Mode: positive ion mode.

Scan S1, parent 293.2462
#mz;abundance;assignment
67.055;0.209;
79.054;0.209;C6H7+
81.070;0.591;C6H9+
93.070;0.209;C7H9+
95.085;1.000;C7H11+
96.088;0.139;
107.084;0.119;C8H11+
109.101;0.323;C8H13+
121.101;0.197;C9H13+
135.117;0.144;C10H15+
Assignment: Tentatively the lipid FA 18:3 methyl ester (C19H32O2, [M+H]+). Confidence 0.52. Elutes at 7.7 min.

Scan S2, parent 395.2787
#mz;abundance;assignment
81.034;0.329;
95.084;0.341;C7H11+
109.100;0.317;C8H13+
119.085;0.317;C9H11+
131.085;0.294;C10H11+
133.099;0.311;C10H13+
147.116;0.285;C11H15+
195.136;0.521;C12H19O2+
293.178;0.281;
317.247;1.000;C21H33O2+ loss of C2H6O3
Assignment: Ion C23H39O5+, likely [M+H]+ of C23H38O5; structure open. Confidence 0.73. Elutes at 7.3 min.

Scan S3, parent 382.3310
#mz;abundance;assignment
81.070;0.242;C6H9+
86.060;0.271;C4H8NO+
93.069;0.200;C7H9+
95.085;0.498;C7H11+
104.070;1.000;C4H10NO2+
105.071;0.178;
109.101;0.211;C8H13+
119.085;0.171;C9H11+
121.100;0.308;C9H13+
135.116;0.227;C10H15+
Assignment: Tentatively the lipid FA 20:1 amide of alanine (C23H43NO3, [M+H]+). Confidence 0.56. Elutes at 6.9 min.

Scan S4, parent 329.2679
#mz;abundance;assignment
67.055;0.144;
79.055;0.091;C6H7+
81.070;0.450;C6H9+
93.070;0.160;C7H9+
95.085;1.000;C7H11+
107.085;0.135;C8H11+
109.100;0.473;C8H13+
121.100;0.221;C9H13+
123.116;0.120;C9H15+
135.115;0.201;C10H15+
Assignment: [M+H]+ of C19H36O4; a weak lead is Avocadene 1-acetate, C=CCCCCCCCCCCCC(O)CC(O)COC(C)=O or something close to it. Confidence 0.66. Elutes at 7.7 min.
Possible structures for C19H36O4 [M+H]+ (probability): Avocadene 1-acetate, C=CCCCCCCCCCCCC(O)CC(O)COC(C)=O 66%; [(3R,5R)-1,3-dihydroxyheptadec-16-en-5-yl] acetate, C=CCCCCCCCCCCC(CC(O)CCO)OC(C)=O 7%; 3,5-dihydroxyheptadec-16-enyl acetate, C=CCCCCCCCCCCC(O)CC(O)CCOC(C)=O 5%; 1,5-dihydroxyheptadec-16-en-3-yl acetate, C=CCCCCCCCCCCC(O)CC(CCO)OC(C)=O 4%; not listed 18%

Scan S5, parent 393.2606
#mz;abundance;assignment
97.025;0.247;C3H6NaO2+
140.043;0.239;
153.052;0.886;C6H10NaO3+
224.137;0.111;
253.139;0.167;C12H22NaO4+
265.140;1.000;C13H22NaO4+
266.145;0.130;
305.171;0.852;C16H26NaO4+ loss of C5H12O
306.175;0.183;
393.261;0.455;precursor
Assignment: Best ion formula, uncertain: C21H38NaO5+. The call may need more than this one scan. Confidence 0.57. Elutes at 6.7 min.

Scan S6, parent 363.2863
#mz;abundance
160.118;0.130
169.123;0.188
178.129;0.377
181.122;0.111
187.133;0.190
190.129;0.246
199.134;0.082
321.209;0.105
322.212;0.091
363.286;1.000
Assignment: Composition C21H40NaO3+; not identified further. Another ion of the same compound would help confirm this. Elutes at 7.9 min.

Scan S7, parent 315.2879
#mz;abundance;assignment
91.055;0.073;C7H7+
93.069;0.116;C7H9+
95.049;0.502;C6H7O+
95.085;0.074;C7H11+
105.069;0.090;C8H9+
113.059;1.000;C6H9O2+
121.099;0.055;
131.085;0.070;
133.099;0.073;
139.074;0.066;
Assignment: Ion C19H39O3+, likely [M+H]+ of C19H38O3; structure open. This scan alone may not settle the call. Confidence 0.86. Elutes at 7.8 min.

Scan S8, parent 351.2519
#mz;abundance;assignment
81.034;0.167;C5H5O+
81.071;0.135;C6H9+
91.054;0.170;C7H7+
95.049;0.318;C6H7O+
95.085;0.135;C7H11+
105.068;0.151;
113.059;1.000;C6H9O2+
131.084;0.199;C10H11+
133.098;0.125;
145.100;0.138;C11H13+
Assignment: Ion C21H35O4+, likely [M+H]+ of C21H34O4; structure open. Confidence 0.71. Elutes at 7.0 min.

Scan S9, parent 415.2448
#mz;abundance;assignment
81.070;0.158;C6H9+
95.085;0.184;C7H11+
123.117;0.113;C9H15+
145.098;0.128;
147.114;0.136;
149.130;0.114;
301.251;0.290;C21H33O+
313.214;0.273;C21H29O2+
359.254;0.410;
415.245;1.000;precursor
Assignment: Best ion formula, uncertain: C23H36NaO5+. Another ion of the same compound would help confirm this. Confidence 0.85. Elutes at 7.1 min.

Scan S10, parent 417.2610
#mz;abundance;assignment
95.086;0.041;C7H11+
125.018;0.046;
149.132;0.031;C11H17+
163.151;0.030;
315.228;0.090;
317.246;0.039;C21H33O2+
359.255;0.074;
361.267;0.031;C21H38NaO3+ loss of C2O2
415.248;0.041;
417.261;1.000;precursor
Assignment: Ion C23H38NaO5+, likely [M+Na]+ of C23H38O5; structure open. This scan alone may not settle the call. Confidence 0.88. Elutes at 7.0 min.

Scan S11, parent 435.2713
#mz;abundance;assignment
182.054;0.325;
195.062;1.000;C8H12NaO4+
196.066;0.098;
209.077;0.113;C9H14NaO4+
214.043;0.144;
251.125;0.186;
306.178;0.221;
307.150;0.213;C15H24NaO5+
347.181;0.507;C18H28NaO5+ loss of C5H12O
348.186;0.090;
Assignment: Ion C23H40NaO6+, likely [M+Na]+ of C23H40O6; structure open. Confidence 0.72. Elutes at 7.3 min.

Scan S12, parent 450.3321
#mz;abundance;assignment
110.071;0.431;C5H8N3+
156.076;0.330;C6H10N3O2+
188.142;0.071;C13H18N+
287.052;0.063;
390.194;0.094;
393.260;0.060;C21H35N3O4+•
404.327;0.463;C24H42N3O2+ loss of CH2O2
405.327;0.176;
406.326;0.072;
450.333;1.000;precursor
Assignment: [M+H]+ of C25H43N3O4; a weak lead is CCCCCCCCCCCCCCCC(=O)CCC(=O)NC(Cc1cnc[nH]1)C(=O)O or something close to it. Confidence 0.65. Elutes at 5.9 min.
Possible structures for C25H43N3O4 [M+H]+ (probability): CCCCCCCCCCCCCCCC(=O)CCC(=O)NC(Cc1cnc[nH]1)C(=O)O 65%; not listed 35%

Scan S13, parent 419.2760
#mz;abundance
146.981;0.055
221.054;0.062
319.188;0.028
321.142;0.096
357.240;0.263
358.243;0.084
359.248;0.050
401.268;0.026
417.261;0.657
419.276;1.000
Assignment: Best ion formula, uncertain: C23H40NaO5+. This scan alone may not settle the call. Elutes at 7.3 min.

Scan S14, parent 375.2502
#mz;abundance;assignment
81.069;0.049;C6H9+
93.070;0.047;C7H9+
95.085;0.141;C7H11+
109.100;0.052;C8H13+
121.101;0.065;C9H13+
135.117;0.083;C10H15+
184.110;0.103;
196.110;0.051;C11H16O3+•
315.230;0.124;C21H31O2+ loss of H5NaO2
375.250;1.000;precursor
Assignment: Probably MG 18:3, C21H36O4, as [M+Na]+. Another ion of the same compound would help confirm this. Confidence 0.77. Elutes at 6.8 min.

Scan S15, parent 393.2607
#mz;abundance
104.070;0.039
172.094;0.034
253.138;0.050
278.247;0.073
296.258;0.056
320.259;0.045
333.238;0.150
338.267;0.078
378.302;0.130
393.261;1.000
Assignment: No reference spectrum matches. No confident formula. Losses from the precursor: C2H4O2 to 333.238. Small ions: 104.070 C4H10NO2+. Elutes at 5.9 min.

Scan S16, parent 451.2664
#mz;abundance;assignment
125.020;0.071;C4H6NaO3+
165.051;0.089;C7H10NaO3+
182.054;0.183;
195.061;0.289;C8H12NaO4+
214.046;0.056;
295.151;0.111;
321.168;0.055;C16H26NaO5+
363.177;1.000;C18H28NaO6+ loss of C5H12O
364.180;0.189;
451.266;0.093;precursor
Assignment: Ion C23H40NaO7+, likely [M+Na]+ of C23H40O7; structure open. Confidence 0.77. Elutes at 6.7 min.

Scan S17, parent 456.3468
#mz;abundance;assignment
91.055;0.023;
93.070;0.027;
121.064;1.000;C8H9O+
122.068;0.099;
180.101;0.220;C10H14NO2+
181.104;0.023;
278.247;0.036;
336.289;0.283;C21H38NO2+
337.294;0.051;
456.346;0.623;precursor
Assignment: Ion C29H46NO3+, likely [M+H]+ of C29H45NO3; structure open. Confidence 0.72. Elutes at 6.7 min.

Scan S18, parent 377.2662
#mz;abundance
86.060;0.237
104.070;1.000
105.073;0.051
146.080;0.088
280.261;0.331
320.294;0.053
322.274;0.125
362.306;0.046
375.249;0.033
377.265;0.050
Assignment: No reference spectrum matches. No confident formula. Small ions: 146.080 C6H12NO3+, 104.070 C4H10NO2+, 86.060 C4H8NO+. Elutes at 6.2 min.

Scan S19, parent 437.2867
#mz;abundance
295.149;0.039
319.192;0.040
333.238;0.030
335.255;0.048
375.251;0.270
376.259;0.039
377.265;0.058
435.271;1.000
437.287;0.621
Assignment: Best ion formula, uncertain: C23H42NaO6+. Elutes at 6.5 min.

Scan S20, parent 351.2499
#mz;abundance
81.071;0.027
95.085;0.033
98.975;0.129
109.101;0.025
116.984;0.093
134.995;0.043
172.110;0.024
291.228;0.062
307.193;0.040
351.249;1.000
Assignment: Composition C19H36NaO4+; not identified further. Another ion of the same compound would help confirm this. Elutes at 7.6 min.

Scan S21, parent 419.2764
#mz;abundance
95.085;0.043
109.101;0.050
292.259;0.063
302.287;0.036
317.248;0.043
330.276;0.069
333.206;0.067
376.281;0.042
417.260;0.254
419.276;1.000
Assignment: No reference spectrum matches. No confident formula. Small ions: 109.101 C8H13+, 95.085 C7H11+. Elutes at 7.8 min.

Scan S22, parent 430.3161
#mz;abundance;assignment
95.086;0.323;
109.100;0.280;C8H13+
113.059;0.207;C6H9O2+
121.100;0.274;C9H13+
131.084;0.292;C10H11+
133.099;0.198;C10H13+
135.115;0.228;C10H15+
145.099;0.254;C11H13+
301.250;0.334;C21H33O+
347.182;1.000;
Assignment: Best ion formula, uncertain: C23H44NO6+. Another ion of the same compound would help confirm this. Confidence 0.71. Elutes at 7.3 min.

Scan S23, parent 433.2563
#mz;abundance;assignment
221.077;0.542;C10H14NaO4+
222.084;0.072;
295.154;0.081;C16H23O5+
305.135;0.178;C15H22NaO5+
331.224;0.176;
345.167;0.438;C18H26NaO5+ loss of C5H12O
346.171;0.102;
355.221;0.107;C21H32NaO3+ loss of C2H6O3
373.234;0.108;
433.256;1.000;precursor
Assignment: Ion C23H38NaO6+, likely [M+Na]+ of C23H38O6; structure open. Confidence 0.87. Elutes at 7.1 min.

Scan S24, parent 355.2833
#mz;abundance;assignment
81.070;0.688;C6H9+
93.070;0.570;C7H9+
95.085;1.000;C7H11+
107.084;0.578;C8H11+
109.102;0.587;C8H13+
119.086;0.462;C9H11+
121.100;0.752;C9H13+
133.100;0.591;C10H13+
135.116;0.758;C10H15+
147.115;0.555;C11H15+
Assignment: Ion C21H39O4+, likely [M+H]+ of C21H38O4; structure open. Confidence 0.71. Elutes at 7.8 min.

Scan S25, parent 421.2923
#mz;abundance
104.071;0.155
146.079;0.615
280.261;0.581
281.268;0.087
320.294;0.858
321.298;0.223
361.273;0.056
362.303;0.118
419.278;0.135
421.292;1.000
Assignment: Best ion formula, uncertain: C25H41O5+. This scan alone may not settle the call. Some main peaks are unassigned, so the spectrum may be mixed. Elutes at 6.9 min.

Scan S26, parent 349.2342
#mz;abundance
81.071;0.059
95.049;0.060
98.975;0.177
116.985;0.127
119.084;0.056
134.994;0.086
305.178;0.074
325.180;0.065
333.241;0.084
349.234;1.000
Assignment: Composition C19H34NaO4+; not identified further. Another ion of the same compound would help confirm this. Elutes at 6.8 min.

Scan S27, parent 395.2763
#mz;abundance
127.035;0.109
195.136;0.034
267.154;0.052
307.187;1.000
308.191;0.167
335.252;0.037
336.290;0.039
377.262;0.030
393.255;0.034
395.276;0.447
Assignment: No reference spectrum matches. Tentative formulas, best first: C18H39N2O7+ (75% of fragment height). Elutes at 6.6 min.

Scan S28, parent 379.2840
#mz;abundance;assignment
81.070;0.679;C6H9+
93.069;0.418;C7H9+
95.085;1.000;C7H11+
109.101;0.824;C8H13+
113.059;0.554;C6H9O2+
121.100;0.530;C9H13+
131.085;0.484;C10H11+
133.100;0.453;C10H13+
147.115;0.438;C11H15+
301.251;0.630;C21H33O+ loss of C2H6O3
Assignment: Ion C23H39O4+, likely [M+H]+ of C23H38O4; structure open. Confidence 0.82. Elutes at 7.2 min.
Possible structures for C23H38O4 [M+H]+ (probability): Persenone A, CCCCCC=CCC=CCCCCCC=CC(=O)CC(O)COC(C)=O 12%; not listed 88%

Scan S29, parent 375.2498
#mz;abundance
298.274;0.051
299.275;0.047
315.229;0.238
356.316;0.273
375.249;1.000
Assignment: Composition C21H36NaO4+; not identified further. Another ion of the same compound would help confirm this. Elutes at 6.3 min.

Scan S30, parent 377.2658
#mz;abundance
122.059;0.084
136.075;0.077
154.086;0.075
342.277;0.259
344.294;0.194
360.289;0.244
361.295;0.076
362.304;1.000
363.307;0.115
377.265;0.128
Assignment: Composition C21H38NaO4+; not identified further. Another ion of the same compound would help confirm this. Some main peaks are unassigned, so the spectrum may be mixed. Elutes at 8.0 min.

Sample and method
Source given for the study: food metagenome
Mass spectrometer: maXis
Preparation in this study: Standard ethanol extraction of food; C18 reversed-phase UHPLC, Bruker maXis Impact QTOF, positive polarity LC-MS/MS.
Study design: Untargeted LC-MS/MS profiling of many fruit, vegetable and mixed food items from the Global FoodOmics project, each extracted with ethanol. The design is a catalogue of different foods, with blanks and standard mixes.
Extract: ethanol
Method: C18 UHPLC, positive mode, maXis Impact
Material: Avocado_raw
Dataset: GFOP - Food - plate26 fruit/veg mixed
Tags: GFOP, food, fruit, mixed foods
